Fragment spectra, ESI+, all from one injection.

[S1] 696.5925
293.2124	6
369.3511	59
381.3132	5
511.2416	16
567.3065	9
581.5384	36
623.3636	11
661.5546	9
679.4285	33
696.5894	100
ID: Tentative composition C45H78NO4+. Likely class: Steroids and steroid derivatives. Estimated probability 0.84. It comes off at 8.3 min.
Annotated peaks: 293.2124 = C18H29O3+ | 369.3511 = C27H45+ | 661.5546 = C45H73O3+ | 696.5894 = C45H78NO4+ precursor

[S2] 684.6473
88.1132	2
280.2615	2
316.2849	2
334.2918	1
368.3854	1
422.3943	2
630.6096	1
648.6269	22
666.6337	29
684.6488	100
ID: Tentative composition C42H86NO5+. This scan alone may not settle the call. It comes off at 8.3 min.

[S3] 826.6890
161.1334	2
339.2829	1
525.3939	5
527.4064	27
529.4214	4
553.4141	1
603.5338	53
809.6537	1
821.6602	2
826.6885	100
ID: Tentative composition C52H92NO6+. It comes off at 9.6 min.
Annotated peaks: 161.1334 = C12H17+ | 525.3939 = C34H53O4+ | 603.5338 = C39H71O4+ | 826.6885 = C52H92NO6+ precursor

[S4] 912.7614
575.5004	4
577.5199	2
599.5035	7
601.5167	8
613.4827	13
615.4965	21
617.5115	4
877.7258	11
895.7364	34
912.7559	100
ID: Mass differences fit NH3 to 895.7364, H2O + NH3 to 877.7258. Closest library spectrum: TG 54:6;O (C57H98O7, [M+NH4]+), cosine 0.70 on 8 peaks; too weak to name it. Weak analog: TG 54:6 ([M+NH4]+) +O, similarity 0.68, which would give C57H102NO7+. It comes off at 9.1 min.

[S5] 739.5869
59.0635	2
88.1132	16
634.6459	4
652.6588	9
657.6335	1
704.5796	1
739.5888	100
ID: Tentative composition C45H80NaO6+. Another ion of the same compound would help confirm this. It comes off at 9.0 min.

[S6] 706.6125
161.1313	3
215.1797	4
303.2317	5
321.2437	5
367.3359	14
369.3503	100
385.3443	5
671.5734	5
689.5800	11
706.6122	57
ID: [M+NH4]+ of CE 20:4;O, C47H76O3. This scan alone may not settle the call. Estimated probability 0.91. It comes off at 9.7 min.
Annotated peaks: 303.2317 = C20H31O2+ | 321.2437 = C20H33O3+ | 367.3359 = C27H43+ | 369.3503 = C27H45+ | 671.5734 = C47H75O2+ | 706.6122 = C47H80NO3+ precursor

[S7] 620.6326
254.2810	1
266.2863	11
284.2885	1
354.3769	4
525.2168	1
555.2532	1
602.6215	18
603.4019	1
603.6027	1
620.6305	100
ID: C41H82NO2+; most likely C41H81NO2 as [M+H]+. No structure assigned. This scan alone may not settle the call. Estimated probability 0.79. It comes off at 8.8 min.
Structure candidates for C41H81NO2 [M+H]+, most likely first: CCCCCCCCCCCCCC=CC(O)C(C)NC(=O)CCCCCCCCCCCCCCCCCCCCCC (in silico) (0.13) | something else (0.87)
Annotated peaks: 266.2863 = C18H36N+ | 602.6215 = C41H80NO+ | 620.6305 = C41H82NO2+ precursor

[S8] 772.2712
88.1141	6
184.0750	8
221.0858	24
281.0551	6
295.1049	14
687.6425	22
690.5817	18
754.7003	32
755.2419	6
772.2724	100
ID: Likely siloxane background ion. This scan alone may not settle the call. Estimated probability 0.93. It comes off at 9.0 min.

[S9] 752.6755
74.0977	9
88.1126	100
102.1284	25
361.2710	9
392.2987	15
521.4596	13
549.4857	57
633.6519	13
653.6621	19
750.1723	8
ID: Tentative composition C46H90NO6+. Estimated probability 0.60. It comes off at 8.8 min.
Annotated peaks: 392.2987 = C20H42NO6+ | 521.4596 = C33H61O4+ | 549.4857 = C35H65O4+ | 633.6519 = C43H85O2+

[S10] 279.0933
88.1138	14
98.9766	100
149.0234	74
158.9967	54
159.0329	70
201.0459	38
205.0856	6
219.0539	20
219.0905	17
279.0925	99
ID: The ion is C18H16OP+. Much of the strong signal is not assigned to this ion. It comes off at 8.5 min.

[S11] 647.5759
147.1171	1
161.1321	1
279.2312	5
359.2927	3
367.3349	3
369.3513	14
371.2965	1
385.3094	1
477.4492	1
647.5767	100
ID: A weak lead: CE 18:3, C45H74O2, [M+H]+. Estimated probability 0.51. It comes off at 9.2 min.
Annotated peaks: 147.1171 = C11H15+ | 161.1321 = C12H17+ | 279.2312 = C18H31O2+ | 359.2927 = C24H39O2+ | 367.3349 = C27H43+ | 369.3513 = C27H45+ | 371.2965 = C25H39O2+ | 385.3094 = C26H41O2+ | 477.4492 = C35H57+ | 647.5767 = C45H75O2+ precursor

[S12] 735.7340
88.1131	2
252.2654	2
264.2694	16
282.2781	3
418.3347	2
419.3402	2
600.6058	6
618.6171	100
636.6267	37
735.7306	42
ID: A weak lead: Cer 47:2;O2, C47H91NO3, [M+NH4]+. Estimated probability 0.69. It comes off at 8.6 min.
Annotated peaks: 264.2694 = C18H34N+ | 618.6171 = C41H80NO2+ | 636.6267 = C41H82NO3+ | 735.7306 = C47H95N2O3+ precursor

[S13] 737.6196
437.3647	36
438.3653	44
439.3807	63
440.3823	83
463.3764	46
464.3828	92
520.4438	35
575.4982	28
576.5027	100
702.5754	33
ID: Tentative composition C47H81N2O4+. Another ion of the same compound would help confirm this. It comes off at 9.2 min.

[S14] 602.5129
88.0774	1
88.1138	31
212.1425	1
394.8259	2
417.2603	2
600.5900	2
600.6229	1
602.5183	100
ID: Tentative composition C38H68NO4+. This scan alone may not settle the call. It comes off at 9.7 min.

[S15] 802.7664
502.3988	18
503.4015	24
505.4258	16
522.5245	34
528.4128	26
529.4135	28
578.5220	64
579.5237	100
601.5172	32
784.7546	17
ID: C52H100NO4+; most likely C52H99NO4 as [M+H]+. No structure assigned. This scan alone may not settle the call. Estimated probability 0.77. It comes off at 9.5 min.
Structure candidates for C52H99NO4 [M+H]+, most likely first: CCCCCCCCC=CCCCCCCCC(=O)OCC(NC(=O)CCCCCCCCCCCCCCC)C(O)C=CCCCCCCCCCCCCC (0.37) | CCCCCCCCC=CCCCCCCCC(=O)NC(COC(=O)CCCCCCCCCCCCCCC)C(O)C=CCCCCCCCCCCCCC (0.12) | something else (0.51)
Annotated peaks: 505.4258 = C32H57O4+ | 522.5245 = C34H68NO2+ | 784.7546 = C52H98NO3+

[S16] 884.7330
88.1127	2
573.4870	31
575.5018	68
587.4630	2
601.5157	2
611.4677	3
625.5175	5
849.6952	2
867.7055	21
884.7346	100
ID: Tentative composition C55H98NO7+. It comes off at 9.5 min.
Annotated peaks: 573.4870 = C37H65O4+ | 575.5018 = C37H67O4+ | 611.4677 = C39H63O5+ | 625.5175 = C41H69O4+ | 867.7055 = C55H95O7+ | 884.7346 = C55H98NO7+ precursor

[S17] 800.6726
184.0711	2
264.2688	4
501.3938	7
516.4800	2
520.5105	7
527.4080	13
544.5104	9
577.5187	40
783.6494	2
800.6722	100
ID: Tentative composition C50H90NO6+. This scan alone may not settle the call. Estimated probability 0.64. It comes off at 9.5 min.
Annotated peaks: 264.2688 = C18H34N+ | 501.3938 = C32H53O4+ | 516.4800 = C34H62NO2+ | 520.5105 = C34H66NO2+ | 527.4080 = C34H55O4+ | 544.5104 = C36H66NO2+ | 577.5187 = C37H69O4+ | 783.6494 = C50H87O6+ | 800.6722 = C50H90NO6+ precursor

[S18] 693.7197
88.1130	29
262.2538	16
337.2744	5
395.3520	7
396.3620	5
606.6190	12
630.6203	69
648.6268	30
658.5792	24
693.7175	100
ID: Likely inorganic or metal-containing ion. This scan alone may not settle the call. Estimated probability 0.78. It comes off at 8.6 min.

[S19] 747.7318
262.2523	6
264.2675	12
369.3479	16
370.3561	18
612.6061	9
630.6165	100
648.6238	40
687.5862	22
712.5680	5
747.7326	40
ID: Candidate ion formulas, none certain: C48H95N2O3+ 0.51. If right, neutral C48H94N2O3, [M+H]+. Assuming C48H95N2O3+: peaks explained: 630.6165 C42H80NO2+, 369.3479 C22H45N2O2+, 264.2675 C18H34N+, 262.2523 C18H32N+. It comes off at 8.5 min.

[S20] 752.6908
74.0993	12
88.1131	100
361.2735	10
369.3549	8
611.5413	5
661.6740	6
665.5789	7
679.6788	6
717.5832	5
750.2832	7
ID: Candidate ion formulas, none certain: C50H90NO3+ 0.80. Assuming C50H90NO3+: assigned ions: 679.6788 C48H87O+, 611.5413 C41H71O3+, 361.2735 C23H37O3+. It comes off at 9.3 min.

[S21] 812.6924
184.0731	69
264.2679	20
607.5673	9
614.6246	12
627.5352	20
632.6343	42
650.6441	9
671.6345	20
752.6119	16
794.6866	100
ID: Mass differences fit H2O to 794.6866, C6H12O6 to 632.6343. It comes off at 8.4 min.

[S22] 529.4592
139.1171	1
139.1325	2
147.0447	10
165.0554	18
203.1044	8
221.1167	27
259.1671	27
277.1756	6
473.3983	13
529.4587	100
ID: The ion is C35H61O3+. This scan alone may not settle the call. Estimated probability 0.94. It comes off at 8.3 min.
Annotated peaks: 147.0447 = C9H7O2+ | 165.0554 = C9H9O3+ | 221.1167 = C13H17O3+ | 473.3983 = C31H53O3+ | 529.4587 = C35H61O3+ precursor

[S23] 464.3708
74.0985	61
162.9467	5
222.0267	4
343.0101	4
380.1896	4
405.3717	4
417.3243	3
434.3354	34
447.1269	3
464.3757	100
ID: Tentative composition C28H50NO4+. This scan alone may not settle the call. It comes off at 8.4 min.

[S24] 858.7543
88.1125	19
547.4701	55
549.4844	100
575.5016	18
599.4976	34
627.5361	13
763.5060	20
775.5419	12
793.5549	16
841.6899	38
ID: The ion is C54H100NO6+. It comes off at 9.5 min.

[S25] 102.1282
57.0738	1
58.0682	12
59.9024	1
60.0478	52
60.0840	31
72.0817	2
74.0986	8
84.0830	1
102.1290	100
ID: Tentative composition C6H16N+. It comes off at 8.4 min.

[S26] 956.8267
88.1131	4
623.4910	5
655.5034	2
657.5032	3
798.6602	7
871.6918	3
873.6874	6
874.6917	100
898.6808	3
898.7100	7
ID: Tentative composition C60H110NO7+. Another ion of the same compound would help confirm this. It comes off at 9.8 min.

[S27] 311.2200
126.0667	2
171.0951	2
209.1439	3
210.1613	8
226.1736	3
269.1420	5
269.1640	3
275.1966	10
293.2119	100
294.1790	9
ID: A weak lead: FA 18:3;O2, C18H30O4, [M+H]+. This scan alone may not settle the call. Estimated probability 0.56. It comes off at 8.7 min.
Annotated peaks: 293.2119 = C18H29O3+

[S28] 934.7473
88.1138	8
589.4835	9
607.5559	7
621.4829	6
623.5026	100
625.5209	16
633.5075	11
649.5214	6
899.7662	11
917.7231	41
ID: C59H100NO7+; most likely C59H96O7 as [M+NH4]+. No structure assigned. Likely class: Glycerolipids. Estimated probability 0.85. It comes off at 9.6 min.
Annotated peaks: 589.4835 = C37H65O5+ | 623.5026 = C41H67O4+ | 625.5209 = C41H69O4+ | 633.5075 = C39H69O6+ | 649.5214 = C43H69O4+ | 917.7231 = C59H97O7+

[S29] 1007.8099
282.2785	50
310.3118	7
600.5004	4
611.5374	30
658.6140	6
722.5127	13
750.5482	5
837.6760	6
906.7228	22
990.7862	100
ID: Tentative composition C59H112N2O8P+. Estimated probability 0.65. It comes off at 8.7 min.
Structure candidates for C59H108NO8P [M+NH4]+, most likely first: CCCCCC=CCC=CCC=CCC=CCCCC(=O)OC(COC=CCCCCCCCCCCCCCCCC)COP(=O)(O)OCCNC(=O)CCCCCCCCCCCCCCC (0.27) | CCC=CCC=CCC=CCC=CCC=CCCCCCCCCCCCCCCCCCCCCCC(=O)OCC(O)COP(=O)(O)OCCNC(=O)CCCCCCCCCCCCCCC (0.07) | something else (0.66)
Annotated peaks: 282.2785 = C18H36NO+ | 310.3118 = C20H40NO+ | 600.5004 = C38H66NO4+ | 658.6140 = C43H80NO3+ | 722.5127 = C41H73NO7P+ | 750.5482 = C43H77NO7P+ | 837.6760 = C50H94O7P+ | 990.7862 = C59H109NO8P+

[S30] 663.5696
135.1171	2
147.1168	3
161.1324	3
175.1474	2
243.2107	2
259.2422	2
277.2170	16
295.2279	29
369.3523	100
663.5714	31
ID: C45H75O3+; most likely C45H74O3 as [M+H]+. No structure assigned. Likely class: Steroids and steroid derivatives. Estimated probability 1.00. It comes off at 9.4 min.
Structure candidates for C45H74O3 [M+H]+, most likely first: CCCCCc1oc(CCCCCCC(=O)OC2CCC3(C)C(=CCC4C3CCC3(C)C(C(C)CCCC(C)C)CCC43)C2)c(C)c1C (0.14) | something else (0.86)
Annotated peaks: 277.2170 = C18H29O2+ | 295.2279 = C18H31O3+ | 369.3523 = C27H45+ | 663.5714 = C45H75O3+ precursor

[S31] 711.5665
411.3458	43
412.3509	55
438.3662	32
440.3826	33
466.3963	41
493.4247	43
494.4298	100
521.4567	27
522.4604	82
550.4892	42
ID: Tentative composition C47H76NaO3+. Another ion of the same compound would help confirm this. It comes off at 9.1 min.

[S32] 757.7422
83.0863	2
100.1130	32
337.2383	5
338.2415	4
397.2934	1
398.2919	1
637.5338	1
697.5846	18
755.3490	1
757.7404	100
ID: Fragments with one fitting formula: 100.1130 C6H14N+, 83.0863 C6H11+. It comes off at 9.2 min.

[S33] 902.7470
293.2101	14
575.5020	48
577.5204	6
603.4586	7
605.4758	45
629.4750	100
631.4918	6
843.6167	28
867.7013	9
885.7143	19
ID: Tentative composition C55H100NO8+. It comes off at 8.7 min.
Annotated peaks: 293.2101 = C18H29O3+ | 575.5020 = C37H67O4+ | 577.5204 = C37H69O4+ | 605.4758 = C37H65O6+ | 629.4750 = C39H65O6+ | 631.4918 = C39H67O6+ | 885.7143 = C55H97O8+

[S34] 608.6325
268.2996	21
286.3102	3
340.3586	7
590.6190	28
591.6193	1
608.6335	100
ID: C40H82NO2+; most likely C40H81NO2 as [M+H]+. No structure assigned. Likely class: Fatty Acyls. Estimated probability 1.00. It comes off at 8.9 min.
Structure candidates for C40H81NO2 [M+H]+, most likely first: N-[(2S,3R)-3-hydroxyoctadecan-2-yl]docosanamide, CCCCCCCCCCCCCCCCCCCCCC(=O)NC(C)C(O)CCCCCCCCCCCCCCC (0.30) | CCCCCCCCCCCCCCCCCCCCCC(=O)NC(CO)CCCCCCCCCCCCCCCC (in silico) (0.05) | something else (0.65)
Annotated peaks: 268.2996 = C18H38N+ | 286.3102 = C18H40NO+ | 340.3586 = C22H46NO+ | 608.6335 = C40H82NO2+ precursor

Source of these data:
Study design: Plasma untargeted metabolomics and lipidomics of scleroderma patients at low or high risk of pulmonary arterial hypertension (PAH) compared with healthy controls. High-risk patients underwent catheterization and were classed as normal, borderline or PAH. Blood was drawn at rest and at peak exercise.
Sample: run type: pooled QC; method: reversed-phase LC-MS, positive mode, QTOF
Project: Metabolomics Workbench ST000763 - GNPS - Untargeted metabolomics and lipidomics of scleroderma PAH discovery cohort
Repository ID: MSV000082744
